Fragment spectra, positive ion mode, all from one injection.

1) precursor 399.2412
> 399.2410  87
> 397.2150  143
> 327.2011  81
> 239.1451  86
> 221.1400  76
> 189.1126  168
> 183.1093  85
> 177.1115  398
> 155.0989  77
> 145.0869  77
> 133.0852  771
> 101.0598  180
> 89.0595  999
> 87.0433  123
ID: By mass alone: 101.0598 C5H9O2+, 89.0595 C4H9O2+, 87.0433 C4H7O2+. Retention time: 3.0 min.

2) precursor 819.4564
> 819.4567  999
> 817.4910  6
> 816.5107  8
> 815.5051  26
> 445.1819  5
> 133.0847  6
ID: Ion formula probably C35H72NaO19+. Another ion of the same compound would help confirm this. Retention time: 3.0 min.

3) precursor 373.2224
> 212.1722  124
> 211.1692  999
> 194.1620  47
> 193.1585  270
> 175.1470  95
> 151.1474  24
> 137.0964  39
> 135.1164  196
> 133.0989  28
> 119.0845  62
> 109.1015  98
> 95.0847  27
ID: [M+H]+ of C19H32O7; a weak lead is CC1=C(CCC(C)OC2OC(CO)C(O)C(O)C2O)C(C)(C)CC(=O)C1 or something close to it. Class: Fatty Acyls. Retention time: 3.0 min.
Fragment ions: m/z 109.1015 C8H13+; m/z 119.0845 C9H11+; m/z 135.1164 C10H15+; m/z 175.1470 C13H19+; m/z 193.1585 C13H21O+; m/z 211.1692 C13H23O2+
Candidates for C19H32O7 [M+H]+, with the chance of each: CC1=C(CCC(C)OC2OC(CO)C(O)C(O)C2O)C(C)(C)CC(=O)C1: 56%; none of these: 44%

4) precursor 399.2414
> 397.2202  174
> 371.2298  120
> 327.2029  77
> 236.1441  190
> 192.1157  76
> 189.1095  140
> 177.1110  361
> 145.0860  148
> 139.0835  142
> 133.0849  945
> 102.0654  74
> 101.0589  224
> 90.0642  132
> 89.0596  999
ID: By mass alone: 145.0860 C7H13O3+, 102.0654 C3H8N3O+, 89.0596 C4H9O2+. Retention time: 3.0 min.

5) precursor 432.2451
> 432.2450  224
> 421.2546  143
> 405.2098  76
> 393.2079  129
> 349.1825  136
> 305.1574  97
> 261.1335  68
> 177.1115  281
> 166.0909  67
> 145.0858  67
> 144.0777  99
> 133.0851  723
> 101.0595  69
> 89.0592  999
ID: By mass alone: 145.0858 C7H13O3+, 101.0595 C5H9O2+, 89.0592 C4H9O2+. Retention time: 3.0 min.

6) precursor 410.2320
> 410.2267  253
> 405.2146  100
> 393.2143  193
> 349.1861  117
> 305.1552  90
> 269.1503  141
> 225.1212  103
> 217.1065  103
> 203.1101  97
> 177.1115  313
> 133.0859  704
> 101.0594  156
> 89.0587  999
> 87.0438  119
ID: By mass alone: 133.0859 C6H13O3+, 101.0594 C5H9O2+, 89.0587 C4H9O2+, 87.0438 C4H7O2+. Retention time: 3.0 min.

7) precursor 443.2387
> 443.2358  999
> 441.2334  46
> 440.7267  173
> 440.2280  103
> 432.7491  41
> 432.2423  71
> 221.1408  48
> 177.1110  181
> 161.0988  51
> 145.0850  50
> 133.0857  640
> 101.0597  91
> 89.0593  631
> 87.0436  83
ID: By mass alone: 133.0857 C6H13O3+, 101.0597 C5H9O2+, 89.0593 C4H9O2+, 87.0436 C4H7O2+. Candidate ion formulas, none certain: C21H35N2O8+, score 0.28. Retention time: 3.0 min.

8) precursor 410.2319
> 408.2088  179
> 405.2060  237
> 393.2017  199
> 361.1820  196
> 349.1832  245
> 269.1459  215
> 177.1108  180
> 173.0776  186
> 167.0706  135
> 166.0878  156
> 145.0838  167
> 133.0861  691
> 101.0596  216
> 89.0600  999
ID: By mass alone: 167.0706 C9H11O3+, 133.0861 C6H13O3+, 101.0596 C5H9O2+, 89.0600 C4H9O2+. Retention time: 3.0 min.

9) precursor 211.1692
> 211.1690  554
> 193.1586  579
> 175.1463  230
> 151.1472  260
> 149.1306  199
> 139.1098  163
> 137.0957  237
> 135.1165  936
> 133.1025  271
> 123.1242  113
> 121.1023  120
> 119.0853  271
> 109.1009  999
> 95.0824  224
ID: Likely formula C13H22O2 ([M+H]+, ion C13H23O2+). This scan alone may not settle the call. Retention time: 3.0 min.
Fragment ions: m/z 109.1009 C8H13+; m/z 135.1165 C10H15+; m/z 137.0957 C9H13O+; m/z 151.1472 C11H19+; m/z 193.1586 C13H21O+; m/z 211.1690 precursor

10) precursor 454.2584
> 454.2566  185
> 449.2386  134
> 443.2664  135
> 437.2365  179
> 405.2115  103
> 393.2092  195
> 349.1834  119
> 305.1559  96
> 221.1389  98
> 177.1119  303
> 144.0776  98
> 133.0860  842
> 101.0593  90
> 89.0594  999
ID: By mass alone: 133.0860 C6H13O3+, 101.0593 C5H9O2+, 89.0594 C4H9O2+. Retention time: 3.0 min.

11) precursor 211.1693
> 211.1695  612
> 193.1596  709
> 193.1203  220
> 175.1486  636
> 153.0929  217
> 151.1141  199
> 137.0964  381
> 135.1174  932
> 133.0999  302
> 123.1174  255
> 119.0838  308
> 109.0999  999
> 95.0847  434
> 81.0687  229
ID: Ion formula C13H23O2+; adduct and structure open. This scan alone may not settle the call. Retention time: 3.0 min.

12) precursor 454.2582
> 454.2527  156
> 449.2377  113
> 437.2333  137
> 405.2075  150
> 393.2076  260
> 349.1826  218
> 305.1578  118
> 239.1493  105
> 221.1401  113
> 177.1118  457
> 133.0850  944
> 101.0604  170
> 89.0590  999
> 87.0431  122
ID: By mass alone: 89.0590 C4H9O2+, 87.0431 C4H7O2+. Retention time: 3.0 min.

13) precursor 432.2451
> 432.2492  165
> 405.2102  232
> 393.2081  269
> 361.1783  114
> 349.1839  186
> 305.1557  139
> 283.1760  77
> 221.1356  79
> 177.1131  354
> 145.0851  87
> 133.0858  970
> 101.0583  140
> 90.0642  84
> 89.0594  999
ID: By mass alone: 133.0858 C6H13O3+, 89.0594 C4H9O2+. Retention time: 3.0 min.

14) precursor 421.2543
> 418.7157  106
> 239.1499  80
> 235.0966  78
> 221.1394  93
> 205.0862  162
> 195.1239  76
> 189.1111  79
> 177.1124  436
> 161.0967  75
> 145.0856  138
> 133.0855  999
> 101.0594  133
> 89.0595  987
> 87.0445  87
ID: By mass alone: 145.0856 C7H13O3+, 133.0855 C6H13O3+, 101.0594 C5H9O2+, 89.0595 C4H9O2+, 87.0445 C4H7O2+. Candidate ion formulas, none certain: C19H37N2O8+, score 0.48. Retention time: 3.0 min.

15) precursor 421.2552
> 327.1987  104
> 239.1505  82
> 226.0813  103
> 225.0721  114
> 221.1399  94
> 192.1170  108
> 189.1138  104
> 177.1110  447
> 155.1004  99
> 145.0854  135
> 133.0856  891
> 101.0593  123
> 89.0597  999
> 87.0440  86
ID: By mass alone: 145.0854 C7H13O3+, 133.0856 C6H13O3+, 101.0593 C5H9O2+, 89.0597 C4H9O2+, 87.0440 C4H7O2+. Retention time: 3.0 min.
